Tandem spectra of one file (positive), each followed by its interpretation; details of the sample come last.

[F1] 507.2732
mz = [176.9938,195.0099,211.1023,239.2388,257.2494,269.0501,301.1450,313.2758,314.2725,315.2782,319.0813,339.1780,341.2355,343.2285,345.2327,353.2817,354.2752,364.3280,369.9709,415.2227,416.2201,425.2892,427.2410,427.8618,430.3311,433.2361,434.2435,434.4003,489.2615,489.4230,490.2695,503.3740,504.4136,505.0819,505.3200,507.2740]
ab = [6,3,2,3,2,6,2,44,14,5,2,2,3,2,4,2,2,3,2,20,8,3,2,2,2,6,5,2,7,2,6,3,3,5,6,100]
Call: Tentative composition C29H40NaO6+. Eluted at 4.9 min.

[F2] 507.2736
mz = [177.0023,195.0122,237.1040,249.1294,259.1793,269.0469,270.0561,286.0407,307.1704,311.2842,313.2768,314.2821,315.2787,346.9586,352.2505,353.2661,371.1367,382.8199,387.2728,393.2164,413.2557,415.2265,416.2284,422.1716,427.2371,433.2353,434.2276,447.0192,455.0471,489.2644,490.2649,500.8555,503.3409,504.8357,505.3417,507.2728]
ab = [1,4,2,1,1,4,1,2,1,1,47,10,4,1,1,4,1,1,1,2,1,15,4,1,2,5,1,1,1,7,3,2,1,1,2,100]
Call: Ion formula C22H45NaO9P+; adduct and structure open. Eluted at 4.8 min.

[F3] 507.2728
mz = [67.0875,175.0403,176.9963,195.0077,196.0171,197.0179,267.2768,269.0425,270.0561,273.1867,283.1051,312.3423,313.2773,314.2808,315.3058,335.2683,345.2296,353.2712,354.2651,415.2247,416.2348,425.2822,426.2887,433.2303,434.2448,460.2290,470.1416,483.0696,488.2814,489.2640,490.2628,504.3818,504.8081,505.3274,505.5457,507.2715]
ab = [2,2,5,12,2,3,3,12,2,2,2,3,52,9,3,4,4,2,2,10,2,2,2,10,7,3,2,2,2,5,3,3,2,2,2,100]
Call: Tentative composition C22H45NaO9P+. Eluted at 4.9 min.

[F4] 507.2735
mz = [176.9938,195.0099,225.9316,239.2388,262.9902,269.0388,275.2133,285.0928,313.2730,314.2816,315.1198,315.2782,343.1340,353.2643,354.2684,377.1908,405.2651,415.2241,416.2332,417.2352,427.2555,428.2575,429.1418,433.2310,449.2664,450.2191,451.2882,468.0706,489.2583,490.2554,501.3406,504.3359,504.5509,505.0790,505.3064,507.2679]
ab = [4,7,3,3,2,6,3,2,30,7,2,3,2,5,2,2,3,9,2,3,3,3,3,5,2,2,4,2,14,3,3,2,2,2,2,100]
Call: Tentatively the lipid LPG 16:0 (C22H45O9P, [M+Na]+). A better scan would help confirm this. Estimated probability 0.68. Eluted at 5.0 min.
Annotated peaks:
- 507.2679 = C22H45NaO9P+ precursor
- 489.2583 = C22H43NaO8P+ loss of H2O
- 433.2310 = C19H39NaO7P+ loss of C3H6O2
- 427.2555 = C21H41NaO5P+ loss of CH4O4
- 417.2352 = C19H39NaO6P+ loss of C3H6O3
- 353.2643 = C19H38NaO4+
- 315.1198 = C11H24O8P+
- 313.2730 = C19H37O3+
- 239.2388 = C16H31O+

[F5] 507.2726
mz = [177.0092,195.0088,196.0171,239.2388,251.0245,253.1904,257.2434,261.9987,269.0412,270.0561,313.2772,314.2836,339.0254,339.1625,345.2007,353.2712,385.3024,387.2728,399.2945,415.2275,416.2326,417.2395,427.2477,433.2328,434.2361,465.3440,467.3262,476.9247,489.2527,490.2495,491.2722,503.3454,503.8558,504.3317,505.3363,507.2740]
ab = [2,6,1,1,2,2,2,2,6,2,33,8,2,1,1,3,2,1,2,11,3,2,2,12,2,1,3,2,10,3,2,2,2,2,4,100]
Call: Tentative composition C22H45NaO9P+. Eluted at 4.8 min.

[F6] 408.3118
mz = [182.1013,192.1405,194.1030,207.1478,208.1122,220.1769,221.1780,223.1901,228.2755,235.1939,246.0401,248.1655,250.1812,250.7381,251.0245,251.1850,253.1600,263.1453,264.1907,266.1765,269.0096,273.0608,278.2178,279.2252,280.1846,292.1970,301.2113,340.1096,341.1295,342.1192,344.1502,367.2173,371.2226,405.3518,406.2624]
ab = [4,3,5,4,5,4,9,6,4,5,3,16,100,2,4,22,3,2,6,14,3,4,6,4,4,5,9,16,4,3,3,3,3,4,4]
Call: Tentative composition C24H42NO4+. Estimated probability 0.87. Eluted at 5.1 min.
Annotated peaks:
- 266.1765 = C15H24NO3+
- 250.1812 = C15H24NO2+
- 248.1655 = C15H22NO2+
- 208.1122 = C15H14N+

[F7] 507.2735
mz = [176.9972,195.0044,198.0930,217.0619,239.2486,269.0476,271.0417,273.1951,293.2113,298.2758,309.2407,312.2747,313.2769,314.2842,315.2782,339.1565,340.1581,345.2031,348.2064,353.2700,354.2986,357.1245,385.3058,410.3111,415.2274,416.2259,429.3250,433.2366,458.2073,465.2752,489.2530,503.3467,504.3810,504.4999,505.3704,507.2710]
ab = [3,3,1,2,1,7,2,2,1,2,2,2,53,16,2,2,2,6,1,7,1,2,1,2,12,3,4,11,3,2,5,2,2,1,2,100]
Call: Tentative composition C22H45NaO9P+. Eluted at 4.9 min.

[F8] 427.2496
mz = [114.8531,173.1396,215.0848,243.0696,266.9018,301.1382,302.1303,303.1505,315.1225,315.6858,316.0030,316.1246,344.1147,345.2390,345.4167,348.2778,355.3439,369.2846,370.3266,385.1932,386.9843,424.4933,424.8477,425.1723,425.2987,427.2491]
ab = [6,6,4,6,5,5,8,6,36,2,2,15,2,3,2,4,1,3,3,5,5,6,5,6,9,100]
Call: Tentative composition C24H36NaO5+. A better scan would help confirm this. Eluted at 5.0 min.

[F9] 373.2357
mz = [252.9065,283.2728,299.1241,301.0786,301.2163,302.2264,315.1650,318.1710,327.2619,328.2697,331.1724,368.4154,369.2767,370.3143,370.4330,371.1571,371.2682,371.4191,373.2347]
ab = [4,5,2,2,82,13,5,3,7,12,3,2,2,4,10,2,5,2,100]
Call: Tentative composition C21H34NaO4+. Estimated probability 0.64. Eluted at 5.2 min.

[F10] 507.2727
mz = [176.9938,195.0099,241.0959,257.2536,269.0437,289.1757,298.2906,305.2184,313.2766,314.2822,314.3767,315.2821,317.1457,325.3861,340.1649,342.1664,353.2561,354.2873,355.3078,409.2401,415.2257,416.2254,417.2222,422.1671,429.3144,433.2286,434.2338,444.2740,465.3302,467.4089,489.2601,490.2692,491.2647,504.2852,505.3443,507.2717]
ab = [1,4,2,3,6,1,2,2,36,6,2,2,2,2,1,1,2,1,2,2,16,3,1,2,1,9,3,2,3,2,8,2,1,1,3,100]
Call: Tentative composition C22H45NaO9P+. Eluted at 4.8 min.

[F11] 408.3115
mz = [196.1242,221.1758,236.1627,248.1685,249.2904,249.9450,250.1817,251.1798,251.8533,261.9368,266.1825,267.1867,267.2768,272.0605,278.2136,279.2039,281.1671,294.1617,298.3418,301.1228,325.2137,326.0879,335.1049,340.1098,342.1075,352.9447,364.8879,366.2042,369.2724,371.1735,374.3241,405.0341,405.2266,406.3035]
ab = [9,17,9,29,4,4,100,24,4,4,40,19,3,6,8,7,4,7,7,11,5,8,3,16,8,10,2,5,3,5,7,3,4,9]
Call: Tentative composition C24H42NO4+. Some main peaks are unassigned, so the spectrum may be mixed. Eluted at 5.1 min.

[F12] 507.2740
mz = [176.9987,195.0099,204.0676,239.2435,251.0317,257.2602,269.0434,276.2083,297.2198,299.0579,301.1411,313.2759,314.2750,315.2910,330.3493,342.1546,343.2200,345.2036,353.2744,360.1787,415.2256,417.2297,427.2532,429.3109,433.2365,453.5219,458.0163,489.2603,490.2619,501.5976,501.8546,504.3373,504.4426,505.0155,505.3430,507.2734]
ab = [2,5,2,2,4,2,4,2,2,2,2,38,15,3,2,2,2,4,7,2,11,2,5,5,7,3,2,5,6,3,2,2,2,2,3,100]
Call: Likely the lipid LPG 16:0 (C22H45O9P, [M+Na]+). A better scan would help confirm this. Estimated probability 0.70. Eluted at 4.9 min.
Annotated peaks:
- 507.2734 = C22H45NaO9P+ precursor
- 489.2603 = C22H43NaO8P+ loss of H2O
- 433.2365 = C21H38O7P+ loss of CH7NaO2
- 415.2256 = C21H36O6P+ loss of CH9NaO3
- 315.2910 = C19H39O3+
- 313.2759 = C19H37O3+
- 301.1411 = C11H26O7P+

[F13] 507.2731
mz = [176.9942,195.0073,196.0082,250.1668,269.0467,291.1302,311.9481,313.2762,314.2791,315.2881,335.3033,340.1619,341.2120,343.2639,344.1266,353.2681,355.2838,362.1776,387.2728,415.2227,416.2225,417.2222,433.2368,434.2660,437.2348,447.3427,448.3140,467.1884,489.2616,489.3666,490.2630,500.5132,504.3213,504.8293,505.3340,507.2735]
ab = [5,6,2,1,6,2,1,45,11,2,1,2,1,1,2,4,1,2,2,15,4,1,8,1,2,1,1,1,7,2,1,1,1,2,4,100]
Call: Likely the lipid LPG 16:0 (C22H45O9P, [M+Na]+). Estimated probability 0.74. Eluted at 4.8 min.
Annotated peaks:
- 507.2735 = C22H45NaO9P+ precursor
- 489.2616 = C22H43NaO8P+ loss of H2O
- 433.2368 = C21H38O7P+ loss of CH7NaO2
- 315.2881 = C19H39O3+
- 313.2762 = C19H37O3+

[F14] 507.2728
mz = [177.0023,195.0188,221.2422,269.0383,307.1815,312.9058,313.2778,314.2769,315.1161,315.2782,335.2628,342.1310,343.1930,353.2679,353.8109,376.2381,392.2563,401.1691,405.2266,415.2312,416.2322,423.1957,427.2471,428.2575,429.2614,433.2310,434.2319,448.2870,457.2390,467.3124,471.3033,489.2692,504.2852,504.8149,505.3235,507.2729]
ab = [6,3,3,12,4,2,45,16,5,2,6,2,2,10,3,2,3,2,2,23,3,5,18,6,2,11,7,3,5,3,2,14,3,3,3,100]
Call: Tentative composition C22H45NaO9P+. A better scan would help confirm this. Eluted at 5.0 min.

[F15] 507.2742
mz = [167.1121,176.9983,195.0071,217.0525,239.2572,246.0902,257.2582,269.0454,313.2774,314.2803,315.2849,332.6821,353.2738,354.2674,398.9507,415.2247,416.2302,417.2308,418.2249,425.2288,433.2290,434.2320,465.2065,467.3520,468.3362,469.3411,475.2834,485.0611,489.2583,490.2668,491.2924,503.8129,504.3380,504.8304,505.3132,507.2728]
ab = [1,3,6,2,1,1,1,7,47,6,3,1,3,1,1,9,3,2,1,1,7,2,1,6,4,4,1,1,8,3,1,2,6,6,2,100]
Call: Tentative composition C22H45NaO9P+. A better scan would help confirm this. Eluted at 4.7 min.

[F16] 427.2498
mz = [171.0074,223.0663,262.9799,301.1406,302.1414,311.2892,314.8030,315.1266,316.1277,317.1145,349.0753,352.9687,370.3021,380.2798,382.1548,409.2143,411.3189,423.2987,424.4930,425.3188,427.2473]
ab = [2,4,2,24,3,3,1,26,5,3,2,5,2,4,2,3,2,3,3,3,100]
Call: Tentative composition C24H36NaO5+. A better scan would help confirm this. Eluted at 4.8 min.

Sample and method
Mass spectrometer: microQTOF
Material: Bauerine C
Method: microQTOF
Run type: standard
Study: Freshwater Cyanobacteria Standards University of Hawaii at Manoa
